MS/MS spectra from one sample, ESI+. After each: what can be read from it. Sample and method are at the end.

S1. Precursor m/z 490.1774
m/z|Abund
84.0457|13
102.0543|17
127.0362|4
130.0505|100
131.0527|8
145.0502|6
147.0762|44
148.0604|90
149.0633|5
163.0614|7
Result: Likely magnesium adduct ion: MgC17H30N4O11+. Estimated probability 0.56. It comes off at 23 s.

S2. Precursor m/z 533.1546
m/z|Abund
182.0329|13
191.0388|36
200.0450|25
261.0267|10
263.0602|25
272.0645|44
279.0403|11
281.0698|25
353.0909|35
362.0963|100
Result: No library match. Formula candidates: C20H29N4O11S+ 0.16. Precursor loses C6H12O6 to 353.0909. It comes off at 24 s.

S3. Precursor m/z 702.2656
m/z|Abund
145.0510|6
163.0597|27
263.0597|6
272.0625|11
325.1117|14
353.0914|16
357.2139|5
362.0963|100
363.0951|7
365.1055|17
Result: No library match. No confident formula. It comes off at 40 s.

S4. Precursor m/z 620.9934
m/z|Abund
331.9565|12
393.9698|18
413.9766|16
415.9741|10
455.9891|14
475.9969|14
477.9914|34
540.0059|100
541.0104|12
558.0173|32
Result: Likely inorganic or metal-containing ion. Estimated probability 0.80. It comes off at 187 s.

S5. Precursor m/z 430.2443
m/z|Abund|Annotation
102.0910|11|C5H12NO+
123.1162|15|C9H15+
159.0659|67|C7H11O4+
216.1234|100|C10H18NO4+
217.1265|40|
242.1344|17|
257.9243|9|
279.0393|11|
346.8960|10|
430.2437|17|C21H36NO8+ (precursor)
Result: Ion formula probably C21H36NO8+. This scan alone may not settle the call. Estimated probability 0.79. It comes off at 205 s.

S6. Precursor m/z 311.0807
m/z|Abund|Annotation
92.0506|9|
108.0447|42|C6H6NO+
154.0600|14|
156.0110|26|C6H6NO2S+ (*S(=O)(=O)c1ccc(N)cc1)
156.0770|100|C6H10N3O2+ (*Nc1cc(OC)nc(OC)n1)
173.0581|15|C9H7N3O+•
218.0238|10|C6H8N3O4S+ (*S(=O)(=O)Nc1cc(OC)nc(OC)n1)
230.0801|11|C11H10N4O2+•
245.1021|17|C12H13N4O2+ (H2O2S lost)
311.0812|18|C12H15N4O4S+ (precursor)
Result: [M+H]+ of C12H14N4O4S, probably Sulfadimethoxine, COc1cc(NS(=O)(=O)c2ccc(N)cc2)nc(OC)n1. Class: Benzene and substituted derivatives. Estimated probability 0.78. It comes off at 231 s.
Possible structures for C12H14N4O4S [M+H]+ (probability): 78% Sulfadimethoxine, COc1cc(NS(=O)(=O)c2ccc(N)cc2)nc(OC)n1 | 9% sulphamoprine, COc1cc(OC)nc(NS(=O)(=O)c2ccc(N)cc2)n1 | 5% Sulfadoxine, COc1ncnc(NS(=O)(=O)c2ccc(N)cc2)c1OC | 8% not listed

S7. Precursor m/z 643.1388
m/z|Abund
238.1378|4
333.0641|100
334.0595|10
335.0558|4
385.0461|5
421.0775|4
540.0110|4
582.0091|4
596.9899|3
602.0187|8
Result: Ion formula probably C24H28N8NaO8S2+. Estimated probability 0.79. It comes off at 232 s.

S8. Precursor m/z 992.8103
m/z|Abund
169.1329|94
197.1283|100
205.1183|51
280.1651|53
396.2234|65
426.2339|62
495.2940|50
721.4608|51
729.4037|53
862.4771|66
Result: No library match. No confident formula. It comes off at 270 s.

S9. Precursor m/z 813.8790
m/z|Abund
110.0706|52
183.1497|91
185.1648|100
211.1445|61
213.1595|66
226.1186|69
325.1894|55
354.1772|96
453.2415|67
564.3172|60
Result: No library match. No confident formula. Fragments with one fitting formula: 110.0706 C5H8N3+. Possible markers: 110.0706 (histidine immonium). It comes off at 277 s.

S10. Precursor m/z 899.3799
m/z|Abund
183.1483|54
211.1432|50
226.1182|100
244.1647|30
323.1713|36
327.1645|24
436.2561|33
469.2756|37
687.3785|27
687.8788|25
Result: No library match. No confident formula. It comes off at 299 s.

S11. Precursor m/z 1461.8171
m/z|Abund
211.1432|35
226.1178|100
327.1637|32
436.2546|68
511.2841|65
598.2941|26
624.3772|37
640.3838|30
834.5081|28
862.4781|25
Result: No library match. No confident formula. It comes off at 301 s.

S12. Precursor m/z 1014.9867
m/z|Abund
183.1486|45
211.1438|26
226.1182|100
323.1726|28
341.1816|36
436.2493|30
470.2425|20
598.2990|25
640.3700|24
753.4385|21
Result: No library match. No confident formula. It comes off at 305 s.

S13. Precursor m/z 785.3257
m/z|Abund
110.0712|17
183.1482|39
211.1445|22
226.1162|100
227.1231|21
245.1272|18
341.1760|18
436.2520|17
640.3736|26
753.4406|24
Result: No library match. No confident formula. Fragments with one fitting formula: 110.0712 C5H8N3+. Possible markers: 110.0712 (histidine immonium). It comes off at 307 s.

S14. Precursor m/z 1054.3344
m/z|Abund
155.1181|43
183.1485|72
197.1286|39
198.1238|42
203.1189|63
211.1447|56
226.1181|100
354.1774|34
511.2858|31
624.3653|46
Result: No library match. No confident formula. Fragments with one fitting formula: 155.1181 C8H15N2O+. It comes off at 312 s.

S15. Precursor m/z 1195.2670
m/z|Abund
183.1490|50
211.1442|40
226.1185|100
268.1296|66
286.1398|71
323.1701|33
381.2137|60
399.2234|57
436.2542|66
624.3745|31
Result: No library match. No confident formula. It comes off at 314 s.

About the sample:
Species: Homo sapiens
Mass spectrometer: maXis
Clinical group: healthy
Method: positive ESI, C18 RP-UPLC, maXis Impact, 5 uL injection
Material: breast milk
Extract: methanol-water (4:1)
